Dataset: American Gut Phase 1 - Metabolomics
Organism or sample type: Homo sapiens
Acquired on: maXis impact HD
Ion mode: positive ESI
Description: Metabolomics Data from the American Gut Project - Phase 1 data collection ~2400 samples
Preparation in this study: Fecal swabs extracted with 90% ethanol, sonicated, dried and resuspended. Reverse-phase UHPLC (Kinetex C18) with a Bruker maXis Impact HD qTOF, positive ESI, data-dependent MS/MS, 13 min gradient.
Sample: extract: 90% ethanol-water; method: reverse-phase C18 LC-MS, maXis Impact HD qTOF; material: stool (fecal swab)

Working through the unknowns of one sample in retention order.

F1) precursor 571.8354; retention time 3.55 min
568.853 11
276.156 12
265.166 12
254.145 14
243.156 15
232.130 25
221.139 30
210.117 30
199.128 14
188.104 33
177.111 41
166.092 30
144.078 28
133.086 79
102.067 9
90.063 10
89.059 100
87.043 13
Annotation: By mass alone: 133.086 C6H13O3+, 89.059 C4H9O2+. Commonly read as 133.086 (polyethylene glycol unit), 89.059 (polyethylene glycol unit), though other structures fit. No confident formula. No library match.

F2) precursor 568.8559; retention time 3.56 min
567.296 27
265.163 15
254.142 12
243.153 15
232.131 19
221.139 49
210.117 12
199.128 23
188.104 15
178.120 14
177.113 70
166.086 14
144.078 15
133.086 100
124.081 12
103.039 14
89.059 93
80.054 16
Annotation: By mass alone: 166.086 C9H12NO2+, 133.086 C6H13O3+, 103.039 C4H7O3+, 89.059 C4H9O2+. Commonly read as 133.086 (polyethylene glycol unit), 89.059 (polyethylene glycol unit), though other structures fit. No confident formula. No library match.

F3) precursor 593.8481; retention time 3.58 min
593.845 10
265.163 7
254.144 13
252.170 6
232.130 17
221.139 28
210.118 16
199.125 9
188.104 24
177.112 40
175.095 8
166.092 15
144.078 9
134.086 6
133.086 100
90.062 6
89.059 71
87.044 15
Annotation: By mass alone: 133.086 C6H13O3+, 87.044 C4H7O2+. Commonly read as 133.086 (polyethylene glycol unit), though other structures fit. No confident formula. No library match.

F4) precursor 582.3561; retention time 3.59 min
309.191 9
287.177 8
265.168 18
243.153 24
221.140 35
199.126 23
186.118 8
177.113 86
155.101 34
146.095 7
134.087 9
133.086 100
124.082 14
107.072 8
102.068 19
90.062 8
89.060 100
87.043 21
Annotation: By mass alone: 133.086 C6H13O3+, 89.060 C4H9O2+. Commonly read as 133.086 (polyethylene glycol unit), 89.060 (polyethylene glycol unit), though other structures fit. No confident formula. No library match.

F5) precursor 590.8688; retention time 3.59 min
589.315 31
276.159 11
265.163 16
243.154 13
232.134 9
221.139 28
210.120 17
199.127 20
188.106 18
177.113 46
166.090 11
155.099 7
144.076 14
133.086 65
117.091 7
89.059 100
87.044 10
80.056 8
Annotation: By mass alone: 144.076 C5H10N3O2+, 133.086 C6H13O3+, 117.091 C6H13O2+, 89.059 C4H9O2+, 87.044 C4H7O2+. Commonly read as 133.086 (polyethylene glycol unit), 89.059 (polyethylene glycol unit), though other structures fit. No confident formula. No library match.

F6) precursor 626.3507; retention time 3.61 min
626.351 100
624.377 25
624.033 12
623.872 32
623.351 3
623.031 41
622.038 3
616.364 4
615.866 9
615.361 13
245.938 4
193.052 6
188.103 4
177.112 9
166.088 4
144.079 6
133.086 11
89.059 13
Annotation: Best ion formula, uncertain: C30H53NNaO11+. This ion alone may not settle the call.

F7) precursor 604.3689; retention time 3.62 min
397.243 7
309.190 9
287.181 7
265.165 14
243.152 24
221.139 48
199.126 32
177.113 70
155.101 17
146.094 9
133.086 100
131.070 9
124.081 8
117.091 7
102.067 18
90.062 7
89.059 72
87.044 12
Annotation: The ion is C30H54NO11+. This scan alone may not settle the call. Confidence 0.94.
Peaks:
  m/z 87.044 C4H7O2+
  m/z 89.059 C4H9O2+
  m/z 117.091 C6H13O2+
  m/z 131.070 C6H11O3+
  m/z 133.086 C6H13O3+
  m/z 177.113 C8H17O4+
  m/z 309.190 C14H29O7+
  m/z 397.243 C18H37O9+

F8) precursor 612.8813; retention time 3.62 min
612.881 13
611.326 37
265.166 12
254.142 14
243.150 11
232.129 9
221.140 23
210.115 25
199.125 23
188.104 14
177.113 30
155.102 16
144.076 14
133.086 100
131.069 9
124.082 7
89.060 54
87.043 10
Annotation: By mass alone: 133.086 C6H13O3+, 89.060 C4H9O2+, 87.043 C4H7O2+. Commonly read as 133.086 (polyethylene glycol unit), 89.060 (polyethylene glycol unit), though other structures fit. No confident formula. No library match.

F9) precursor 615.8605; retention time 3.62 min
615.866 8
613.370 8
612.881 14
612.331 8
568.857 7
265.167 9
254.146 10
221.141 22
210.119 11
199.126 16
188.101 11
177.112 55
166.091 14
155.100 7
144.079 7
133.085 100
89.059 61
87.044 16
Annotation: By mass alone: 133.085 C6H13O3+, 89.059 C4H9O2+, 87.044 C4H7O2+. Commonly read as 133.085 (polyethylene glycol unit), 89.059 (polyethylene glycol unit), though other structures fit. No confident formula. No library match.

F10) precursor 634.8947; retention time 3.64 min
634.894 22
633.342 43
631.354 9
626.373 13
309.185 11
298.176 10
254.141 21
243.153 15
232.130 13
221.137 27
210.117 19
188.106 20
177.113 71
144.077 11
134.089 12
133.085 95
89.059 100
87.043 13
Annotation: By mass alone: 144.077 C5H10N3O2+, 89.059 C4H9O2+. Commonly read as 89.059 (polyethylene glycol unit), though other structures fit. No confident formula. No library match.

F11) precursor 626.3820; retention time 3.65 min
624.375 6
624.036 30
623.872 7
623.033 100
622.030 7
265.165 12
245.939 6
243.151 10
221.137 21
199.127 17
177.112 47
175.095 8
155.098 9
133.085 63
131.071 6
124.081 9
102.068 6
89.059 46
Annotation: By mass alone: 133.085 C6H13O3+, 89.059 C4H9O2+. Commonly read as 133.085 (polyethylene glycol unit), 89.059 (polyethylene glycol unit), though other structures fit. No confident formula. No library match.

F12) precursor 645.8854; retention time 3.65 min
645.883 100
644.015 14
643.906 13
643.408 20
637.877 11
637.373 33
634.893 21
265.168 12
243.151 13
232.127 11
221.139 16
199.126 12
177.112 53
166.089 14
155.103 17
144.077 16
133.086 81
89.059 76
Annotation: By mass alone: 133.086 C6H13O3+, 89.059 C4H9O2+. Commonly read as 133.086 (polyethylene glycol unit), 89.059 (polyethylene glycol unit), though other structures fit. No confident formula. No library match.

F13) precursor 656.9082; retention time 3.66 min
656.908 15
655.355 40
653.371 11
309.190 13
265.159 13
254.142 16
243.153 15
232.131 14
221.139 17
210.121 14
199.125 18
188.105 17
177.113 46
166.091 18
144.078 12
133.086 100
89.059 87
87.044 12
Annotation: By mass alone: 133.086 C6H13O3+, 89.059 C4H9O2+, 87.044 C4H7O2+. Commonly read as 133.086 (polyethylene glycol unit), 89.059 (polyethylene glycol unit), though other structures fit. No confident formula. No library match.

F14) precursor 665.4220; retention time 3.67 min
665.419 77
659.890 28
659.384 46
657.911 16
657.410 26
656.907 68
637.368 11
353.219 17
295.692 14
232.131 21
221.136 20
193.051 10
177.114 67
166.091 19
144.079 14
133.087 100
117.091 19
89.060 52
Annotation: Best ion formula, uncertain: C32H66KO11+. This scan alone may not settle the call.

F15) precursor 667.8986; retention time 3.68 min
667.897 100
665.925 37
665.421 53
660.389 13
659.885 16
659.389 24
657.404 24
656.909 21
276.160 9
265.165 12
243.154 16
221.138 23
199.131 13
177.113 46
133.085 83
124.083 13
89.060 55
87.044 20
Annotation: By mass alone: 133.085 C6H13O3+, 89.060 C4H9O2+, 87.044 C4H7O2+. Commonly read as 133.085 (polyethylene glycol unit), 89.060 (polyethylene glycol unit), though other structures fit. No confident formula. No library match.

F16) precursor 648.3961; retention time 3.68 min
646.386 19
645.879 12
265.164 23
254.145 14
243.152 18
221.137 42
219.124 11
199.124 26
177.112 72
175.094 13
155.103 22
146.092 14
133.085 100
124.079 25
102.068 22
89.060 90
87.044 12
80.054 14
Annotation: Best ion formula, uncertain: C32H58NO12+. This scan alone may not settle the call. Confidence 0.82.
Peaks:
  m/z 87.044 C4H7O2+
  m/z 89.060 C4H9O2+
  m/z 133.085 C6H13O3+
  m/z 177.112 C8H17O4+
  m/z 221.137 C10H21O5+
  m/z 265.164 C12H25O6+

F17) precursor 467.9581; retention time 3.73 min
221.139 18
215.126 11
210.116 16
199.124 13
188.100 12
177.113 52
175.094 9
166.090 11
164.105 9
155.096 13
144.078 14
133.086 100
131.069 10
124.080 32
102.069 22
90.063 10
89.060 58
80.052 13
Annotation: By mass alone: 89.060 C4H9O2+. Commonly read as 89.060 (polyethylene glycol unit), though other structures fit. No confident formula. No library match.

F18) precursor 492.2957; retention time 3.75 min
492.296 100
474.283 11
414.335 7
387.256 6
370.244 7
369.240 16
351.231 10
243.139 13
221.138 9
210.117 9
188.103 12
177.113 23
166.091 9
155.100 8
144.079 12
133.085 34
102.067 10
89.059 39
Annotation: Best ion formula, uncertain: C27H42NO7+. Confidence 0.83.
Peaks:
  m/z 351.231 C24H31O2+
  m/z 474.283 C27H40NO6+ (loss of H2O)
  m/z 492.296 precursor

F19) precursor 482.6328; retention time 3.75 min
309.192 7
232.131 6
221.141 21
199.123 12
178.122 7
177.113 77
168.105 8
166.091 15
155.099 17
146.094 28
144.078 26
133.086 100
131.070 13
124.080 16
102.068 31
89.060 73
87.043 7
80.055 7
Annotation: By mass alone: 133.086 C6H13O3+, 131.070 C6H11O3+, 89.060 C4H9O2+. Commonly read as 133.086 (polyethylene glycol unit), 89.060 (polyethylene glycol unit), though other structures fit. No confident formula. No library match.

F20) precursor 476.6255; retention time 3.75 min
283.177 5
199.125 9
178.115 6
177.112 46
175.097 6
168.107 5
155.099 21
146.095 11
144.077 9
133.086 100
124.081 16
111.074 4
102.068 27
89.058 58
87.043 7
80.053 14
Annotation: By mass alone: 133.086 C6H13O3+, 87.043 C4H7O2+. Commonly read as 133.086 (polyethylene glycol unit), though other structures fit. No confident formula. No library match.

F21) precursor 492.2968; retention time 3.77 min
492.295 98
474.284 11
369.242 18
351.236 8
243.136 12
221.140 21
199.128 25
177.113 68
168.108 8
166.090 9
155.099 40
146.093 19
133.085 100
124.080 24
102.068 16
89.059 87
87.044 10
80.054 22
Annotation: Best ion formula, uncertain: C27H42NO7+. This scan alone may not settle the call. Confidence 0.81.
Peaks:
  m/z 87.044 C4H7O2+
  m/z 351.236 C17H35O7+
  m/z 369.242 C24H33O3+
  m/z 474.284 C27H40NO6+ (loss of H2O)
  m/z 492.295 precursor

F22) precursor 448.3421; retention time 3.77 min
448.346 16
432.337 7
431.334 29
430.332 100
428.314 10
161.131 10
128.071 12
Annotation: The ion is C27H46NO4+. This scan alone may not settle the call. Confidence 0.91.
Peaks:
  m/z 128.071 C6H10NO2+
  m/z 430.332 C27H44NO3+ (loss of H2O)
  m/z 448.346 precursor

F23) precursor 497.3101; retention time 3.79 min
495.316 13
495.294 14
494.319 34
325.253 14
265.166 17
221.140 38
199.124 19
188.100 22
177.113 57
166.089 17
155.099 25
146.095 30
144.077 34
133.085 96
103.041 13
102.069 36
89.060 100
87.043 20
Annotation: Best ion formula, uncertain: C27H45O8+. This scan alone may not settle the call.

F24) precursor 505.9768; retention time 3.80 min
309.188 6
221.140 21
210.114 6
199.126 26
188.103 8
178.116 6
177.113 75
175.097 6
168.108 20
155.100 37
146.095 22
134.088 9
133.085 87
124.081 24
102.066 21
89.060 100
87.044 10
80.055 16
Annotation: By mass alone: 133.085 C6H13O3+, 102.066 C3H8N3O+, 89.060 C4H9O2+, 87.044 C4H7O2+. Commonly read as 133.085 (polyethylene glycol unit), 89.060 (polyethylene glycol unit), though other structures fit. Formula candidates: C10H14N5O13P2S+ (score 0.14, explains 48%). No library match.

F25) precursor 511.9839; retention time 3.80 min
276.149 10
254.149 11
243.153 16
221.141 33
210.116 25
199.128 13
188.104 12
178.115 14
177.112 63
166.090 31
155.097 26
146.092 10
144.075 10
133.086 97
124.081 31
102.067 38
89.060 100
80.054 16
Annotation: By mass alone: 146.092 C5H12N3O2+, 133.086 C6H13O3+, 89.060 C4H9O2+. Commonly read as 133.086 (polyethylene glycol unit), 89.060 (polyethylene glycol unit), though other structures fit. No confident formula. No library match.
